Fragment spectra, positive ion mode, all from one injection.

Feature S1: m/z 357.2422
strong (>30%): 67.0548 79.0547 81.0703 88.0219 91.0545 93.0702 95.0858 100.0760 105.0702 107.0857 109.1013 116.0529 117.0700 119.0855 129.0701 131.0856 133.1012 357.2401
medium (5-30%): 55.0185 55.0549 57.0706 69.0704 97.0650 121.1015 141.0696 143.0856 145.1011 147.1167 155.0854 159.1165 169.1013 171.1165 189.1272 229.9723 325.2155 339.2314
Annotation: Best ion formula, uncertain: C21H34NaO3+. This ion alone may not settle the call. Estimated probability 0.54. It comes off at 3.2 min.
Annotated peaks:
  55.0185: C3H3O+
  55.0549: C4H7+
  57.0706: C4H9+
  67.0548: C5H7+
  69.0704: C5H9+
  79.0547: C6H7+
  81.0703: C6H9+
  91.0545: C7H7+
  93.0702: C7H9+
  95.0858: C7H11+
  97.0650: C6H9O+
  105.0702: C8H9+
  107.0857: C8H11+
  109.1013: C8H13+
  117.0700: C9H9+
  119.0855: C9H11+
  121.1015: C9H13+
  129.0701: C10H9+
  131.0856: C10H11+
  133.1012: C10H13+
  141.0696: C11H9+
  143.0856: C11H11+
  145.1011: C11H13+
  147.1167: C11H15+
  155.0854: C12H11+
  159.1165: C12H15+
  169.1013: C13H13+
  171.1165: C13H15+
  189.1272: C13H17O+
  325.2155: C20H30NaO2+ (loss of CH4O)
  339.2314: C21H32NaO2+ (loss of H2O)
  357.2401: C21H34NaO3+ precursor

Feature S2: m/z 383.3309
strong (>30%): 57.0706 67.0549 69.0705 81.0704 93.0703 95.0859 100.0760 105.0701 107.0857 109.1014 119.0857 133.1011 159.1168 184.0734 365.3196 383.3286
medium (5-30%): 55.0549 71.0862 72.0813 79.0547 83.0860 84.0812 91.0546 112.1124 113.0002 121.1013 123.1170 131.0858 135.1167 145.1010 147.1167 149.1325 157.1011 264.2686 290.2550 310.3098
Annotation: Mass differences fit H2O to 365.3196. Fragments with one fitting formula: 159.1168 C12H15+, 157.1011 C12H13+, 149.1325 C11H17+, 147.1167 C11H15+, 145.1010 C11H13+, 135.1167 C10H15+, 133.1011 C10H13+, 131.0858 C10H11+, 123.1170 C9H15+, 121.1013 C9H13+, 119.0857 C9H11+, 112.1124 C7H14N+, 109.1014 C8H13+, 107.0857 C8H11+, 105.0701 C8H9+, 100.0760 C5H10NO+, 95.0859 C7H11+, 93.0703 C7H9+, 91.0546 C7H7+, 84.0812 C5H10N+, 83.0860 C6H11+, 81.0704 C6H9+, 79.0547 C6H7+, 72.0813 C4H10N+, 71.0862 C5H11+, 69.0705 C5H9+, 67.0549 C5H7+, 57.0706 C4H9+, 55.0549 C4H7+. It comes off at 3.2 min.

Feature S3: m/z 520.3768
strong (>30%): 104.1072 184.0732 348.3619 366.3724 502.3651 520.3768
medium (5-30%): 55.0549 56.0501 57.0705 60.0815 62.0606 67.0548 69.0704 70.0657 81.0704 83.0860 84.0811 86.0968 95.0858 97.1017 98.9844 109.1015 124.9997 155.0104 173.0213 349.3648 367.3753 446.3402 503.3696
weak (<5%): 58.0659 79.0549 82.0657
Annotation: C27H55NO6P+; most likely C27H54NO6P as [M+H]+. No structure assigned. Class: Glycerophospholipids. Estimated probability 0.81. It comes off at 3.2 min.
Annotated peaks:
  55.0549: C4H7+
  56.0501: C3H6N+
  57.0705: C4H9+
  58.0659: C3H8N+
  60.0815: C3H10N+
  62.0606: C2H8NO+
  67.0548: C5H7+
  69.0704: C5H9+
  70.0657: C4H8N+
  79.0549: C6H7+
  81.0704: C6H9+
  82.0657: C5H8N+
  83.0860: C6H11+
  84.0811: C5H10N+
  86.0968: C5H12N+
  95.0858: C7H11+
  97.1017: C7H13+
  98.9844: H4O4P+
  104.1072: C5H14NO+
  109.1015: C8H13+
  124.9997: C2H6O4P+
  155.0104: C3H8O5P+
  173.0213: C3H10O6P+
  184.0732: C5H15NO4P+
  348.3619: C24H46N+
  366.3724: C24H48NO+
  446.3402: C24H49NO4P+ (loss of C3H6O2)
  502.3651: C27H53NO5P+ (loss of H2O)
  520.3768: C27H55NO6P+ precursor

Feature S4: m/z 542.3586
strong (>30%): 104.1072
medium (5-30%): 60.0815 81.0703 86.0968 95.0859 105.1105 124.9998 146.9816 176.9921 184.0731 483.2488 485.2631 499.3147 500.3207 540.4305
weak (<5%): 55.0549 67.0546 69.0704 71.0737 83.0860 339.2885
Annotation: C27H54NNaO6P+; most likely C27H54NO6P as [M+Na]+. No structure assigned. Class: Glycerophospholipids. Estimated probability 0.97. It comes off at 3.2 min.
Annotated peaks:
  60.0815: C3H10N+
  81.0703: C6H9+
  86.0968: C5H12N+
  95.0859: C7H11+
  104.1072: C5H14NO+
  146.9816: C2H5NaO4P+
  176.9921: C3H7NaO5P+
  499.3147: C25H49NaO6P+ (loss of C2H5N)

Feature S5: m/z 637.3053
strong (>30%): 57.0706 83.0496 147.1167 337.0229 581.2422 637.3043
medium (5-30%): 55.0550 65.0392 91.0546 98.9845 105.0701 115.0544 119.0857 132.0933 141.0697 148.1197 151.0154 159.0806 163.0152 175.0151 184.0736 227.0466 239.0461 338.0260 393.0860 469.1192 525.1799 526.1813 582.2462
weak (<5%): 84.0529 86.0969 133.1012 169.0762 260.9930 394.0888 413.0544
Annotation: Best ion formula, uncertain: C33H51O8P2+. Estimated probability 0.66. It comes off at 3.3 min.
Annotated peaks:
  55.0550: C4H7+
  57.0706: C4H9+
  65.0392: C5H5+
  83.0496: C5H7O+
  91.0546: C7H7+
  98.9845: H4O4P+
  105.0701: C8H9+
  115.0544: C9H7+
  119.0857: C9H11+
  133.1012: C10H13+
  141.0697: C11H9+
  147.1167: C11H15+
  151.0154: C4H8O4P+
  159.0806: C11H11O+
  163.0152: C5H8O4P+
  175.0151: C6H8O4P+
  227.0466: C10H12O4P+
  337.0229: C11H15O8P2+
  393.0860: C15H23O8P2+
  469.1192: C21H27O8P2+
  525.1799: C25H35O8P2+
  581.2422: C29H43O8P2+ (loss of C4H8)
  637.3043: C33H51O8P2+ precursor
Ranked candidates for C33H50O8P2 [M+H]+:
  0.49 CC(C)(C)c1ccc(OP2(=O)OCC3(CO2)COP(=O)(Oc2ccc(C(C)(C)C)cc2C(C)(C)C)OC3)c(C(C)(C)C)c1
  0.51 not listed

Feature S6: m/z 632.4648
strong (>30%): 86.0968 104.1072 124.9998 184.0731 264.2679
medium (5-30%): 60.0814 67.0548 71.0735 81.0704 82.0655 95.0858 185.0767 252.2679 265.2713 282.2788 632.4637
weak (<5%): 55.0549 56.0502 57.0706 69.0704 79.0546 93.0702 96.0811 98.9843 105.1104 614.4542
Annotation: A weak lead: LPC 26:2, C34H66NO7P, [M+H]+. Estimated probability 0.67. It comes off at 3.3 min.
Annotated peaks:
  56.0502: C3H6N+
  60.0814: C3H10N+
  67.0548: C5H7+
  79.0546: C6H7+
  81.0704: C6H9+
  82.0655: C5H8N+
  86.0968: C5H12N+
  95.0858: C7H11+
  98.9843: H4O4P+
  104.1072: C5H14NO+
  124.9998: C2H6O4P+
  184.0731: C5H15NO4P+
  252.2679: C17H34N+
  264.2679: C18H34N+
  282.2788: C18H36NO+
  632.4637: C34H67NO7P+ precursor

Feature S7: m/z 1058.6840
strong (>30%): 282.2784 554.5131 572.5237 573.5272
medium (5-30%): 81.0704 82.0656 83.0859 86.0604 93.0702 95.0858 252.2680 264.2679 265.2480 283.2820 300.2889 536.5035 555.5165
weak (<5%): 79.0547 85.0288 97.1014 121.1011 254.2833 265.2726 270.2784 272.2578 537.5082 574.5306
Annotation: Fragments with one fitting formula: 95.0858 C7H11+, 93.0702 C7H9+, 86.0604 C4H8NO+, 83.0859 C6H11+, 82.0656 C5H8N+, 81.0704 C6H9+. It comes off at 3.4 min.

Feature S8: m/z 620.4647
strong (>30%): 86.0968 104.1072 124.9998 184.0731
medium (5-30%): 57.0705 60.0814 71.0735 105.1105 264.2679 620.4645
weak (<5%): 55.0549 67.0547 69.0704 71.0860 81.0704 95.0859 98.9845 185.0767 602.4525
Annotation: C33H67NO7P+; most likely C33H66NO7P as [M+H]+. No structure assigned. Class: Glycerophospholipids. Estimated probability 0.96. It comes off at 3.4 min.
Annotated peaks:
  57.0705: C4H9+
  60.0814: C3H10N+
  86.0968: C5H12N+
  98.9845: H4O4P+
  104.1072: C5H14NO+
  124.9998: C2H6O4P+
  184.0731: C5H15NO4P+
  264.2679: C18H34N+
  620.4645: C33H67NO7P+ precursor

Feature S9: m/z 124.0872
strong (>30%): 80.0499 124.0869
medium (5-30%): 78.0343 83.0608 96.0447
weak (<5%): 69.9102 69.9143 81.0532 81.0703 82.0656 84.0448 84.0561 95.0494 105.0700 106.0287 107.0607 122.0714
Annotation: C6H10N3+; most likely C6H9N3 as [M+H]+. No structure assigned. Estimated probability 0.86. It comes off at 3.5 min.
Annotated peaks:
  78.0343: C5H4N+ (loss of CH6N2)
  80.0499: C5H6N+ (loss of CH4N2)
  83.0608: C4H7N2+ (loss of C2H3N)
  84.0561: C3H6N3+ (loss of C3H4)
  107.0607: C6H7N2+ (loss of NH3)
  124.0869: C6H10N3+ precursor
Ranked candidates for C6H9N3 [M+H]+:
  0.19 2-amino-4,6-dimethylpyrimidine, Cc1cc(C)nc(N)n1
  0.06 2,5-dimethylpyrimidin-4-amine, Cc1ncc(C)c(N)n1
  0.04 benzene-1,3,5-triamine, Nc1cc(N)cc(N)c1
  0.71 not listed

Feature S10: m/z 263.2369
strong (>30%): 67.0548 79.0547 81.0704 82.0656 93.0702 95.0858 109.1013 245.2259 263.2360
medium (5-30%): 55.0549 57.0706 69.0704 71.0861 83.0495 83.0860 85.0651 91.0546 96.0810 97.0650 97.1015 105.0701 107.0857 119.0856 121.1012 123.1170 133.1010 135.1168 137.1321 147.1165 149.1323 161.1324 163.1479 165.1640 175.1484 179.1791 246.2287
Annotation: Ion formula C18H31O+; adduct and structure open. Class: Fatty Acyls. Estimated probability 1.00. It comes off at 3.5 min.
Annotated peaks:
  55.0549: C4H7+
  57.0706: C4H9+
  67.0548: C5H7+
  69.0704: C5H9+
  71.0861: C5H11+
  79.0547: C6H7+
  81.0704: C6H9+
  83.0495: C5H7O+
  83.0860: C6H11+
  85.0651: C5H9O+
  91.0546: C7H7+
  93.0702: C7H9+
  95.0858: C7H11+
  97.0650: C6H9O+
  97.1015: C7H13+
  105.0701: C8H9+
  107.0857: C8H11+
  109.1013: C8H13+
  119.0856: C9H11+
  121.1012: C9H13+
  123.1170: C9H15+
  133.1010: C10H13+
  135.1168: C10H15+
  137.1321: C10H17+
  147.1165: C11H15+
  149.1323: C11H17+
  161.1324: C12H17+
  163.1479: C12H19+
  165.1640: C12H21+ (loss of C6H10O)
  175.1484: C13H19+ (loss of C5H12O)
  179.1791: C13H23+ (loss of C5H8O)
  245.2259: C18H29+ (loss of H2O)
  263.2360: C18H31O+ precursor

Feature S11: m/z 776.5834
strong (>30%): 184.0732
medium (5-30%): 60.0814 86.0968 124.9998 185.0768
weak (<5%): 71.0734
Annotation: C42H83NO9P+; most likely C42H82NO9P as [M+H]+. No structure assigned. Class: Glycerophospholipids. Estimated probability 0.85. It comes off at 3.5 min.
Annotated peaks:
  60.0814: C3H10N+
  86.0968: C5H12N+
  124.9998: C2H6O4P+
  184.0732: C5H15NO4P+

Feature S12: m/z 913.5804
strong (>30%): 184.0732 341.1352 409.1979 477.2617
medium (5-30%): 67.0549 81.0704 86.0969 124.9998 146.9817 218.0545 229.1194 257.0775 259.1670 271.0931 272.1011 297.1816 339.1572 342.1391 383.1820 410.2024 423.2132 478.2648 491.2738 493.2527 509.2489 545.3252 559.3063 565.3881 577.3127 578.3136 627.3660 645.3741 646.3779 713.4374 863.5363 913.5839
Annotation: Fragments with one fitting formula: 86.0969 C5H12N+, 81.0704 C6H9+, 67.0549 C5H7+. It comes off at 3.6 min.

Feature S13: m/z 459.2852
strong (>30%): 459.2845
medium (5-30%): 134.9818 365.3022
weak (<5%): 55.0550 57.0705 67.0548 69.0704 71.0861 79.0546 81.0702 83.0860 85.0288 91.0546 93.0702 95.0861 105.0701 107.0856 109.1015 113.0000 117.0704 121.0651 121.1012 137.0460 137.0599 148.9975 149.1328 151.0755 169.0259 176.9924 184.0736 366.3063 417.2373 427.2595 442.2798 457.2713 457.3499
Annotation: Tentative formulas, best first: C22H45NaO6P+ (score 0.10, explains 91%). Mass differences fit CH4O to 427.2595, C3H6 to 417.2373. Fragments with one fitting formula: 149.1328 C11H17+, 121.1012 C9H13+, 121.0651 C8H9O+, 117.0704 C9H9+, 109.1015 C8H13+, 107.0856 C8H11+, 105.0701 C8H9+, 95.0861 C7H11+, 93.0702 C7H9+, 91.0546 C7H7+, 85.0288 C4H5O2+, 83.0860 C6H11+, 81.0702 C6H9+, 79.0546 C6H7+, 71.0861 C5H11+, 69.0704 C5H9+, 67.0548 C5H7+, 57.0705 C4H9+, 55.0550 C4H7+. It comes off at 3.6 min.

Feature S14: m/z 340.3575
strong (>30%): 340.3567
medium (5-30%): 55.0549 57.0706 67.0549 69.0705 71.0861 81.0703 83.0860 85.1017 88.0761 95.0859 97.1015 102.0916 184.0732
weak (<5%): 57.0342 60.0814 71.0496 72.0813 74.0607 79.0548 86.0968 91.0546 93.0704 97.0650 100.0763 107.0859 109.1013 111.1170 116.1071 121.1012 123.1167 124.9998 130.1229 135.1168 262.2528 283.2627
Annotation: C22H46NO+; most likely C22H45NO as [M+H]+. No structure assigned. Estimated probability 0.76. It comes off at 3.7 min.
Annotated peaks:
  55.0549: C4H7+
  57.0342: C3H5O+
  57.0706: C4H9+
  67.0549: C5H7+
  69.0705: C5H9+
  71.0496: C4H7O+
  71.0861: C5H11+
  72.0813: C4H10N+
  74.0607: C3H8NO+
  79.0548: C6H7+
  81.0703: C6H9+
  83.0860: C6H11+
  85.1017: C6H13+
  86.0968: C5H12N+
  88.0761: C4H10NO+
  93.0704: C7H9+
  95.0859: C7H11+
  97.0650: C6H9O+
  97.1015: C7H13+
  100.0763: C5H10NO+
  102.0916: C5H12NO+
  107.0859: C8H11+
  109.1013: C8H13+
  111.1170: C8H15+
  116.1071: C6H14NO+
  121.1012: C9H13+
  123.1167: C9H15+
  135.1168: C10H15+
  340.3567: C22H46NO+ precursor
Ranked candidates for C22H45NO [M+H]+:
  0.23 Docosanamide, CCCCCCCCCCCCCCCCCCCCCC(N)=O
  0.77 not listed

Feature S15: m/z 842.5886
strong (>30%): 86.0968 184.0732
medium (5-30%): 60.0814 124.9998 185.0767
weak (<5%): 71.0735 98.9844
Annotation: A weak lead: PC 38:4;O2, C46H84NO10P, [M+H]+. Estimated probability 0.69. It comes off at 3.7 min.
Annotated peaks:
  60.0814: C3H10N+
  86.0968: C5H12N+
  124.9998: C2H6O4P+
  184.0732: C5H15NO4P+

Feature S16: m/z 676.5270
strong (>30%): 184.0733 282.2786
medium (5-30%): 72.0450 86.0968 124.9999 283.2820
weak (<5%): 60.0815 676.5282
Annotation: Best ion formula, uncertain: C37H75NO7P+. Class: Glycerophospholipids. This scan alone may not settle the call. Estimated probability 0.79. It comes off at 3.7 min.
Annotated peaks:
  72.0450: C3H6NO+
  86.0968: C5H12N+
  124.9999: C2H6O4P+
  184.0733: C5H15NO4P+
  282.2786: C18H36NO+
  676.5282: C37H75NO7P+ precursor

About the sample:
Organism or sample type: Mus musculus
Mass spectrometer: Q Exactive Plus
Preparation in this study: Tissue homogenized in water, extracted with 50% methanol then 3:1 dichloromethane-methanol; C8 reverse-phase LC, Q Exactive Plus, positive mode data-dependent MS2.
Health: acute Chagas disease (T. cruzi infected)
Time: 10 days of treatment
Treatment: carnitine
Intestine segment position: C
Material: large intestine tissue
Data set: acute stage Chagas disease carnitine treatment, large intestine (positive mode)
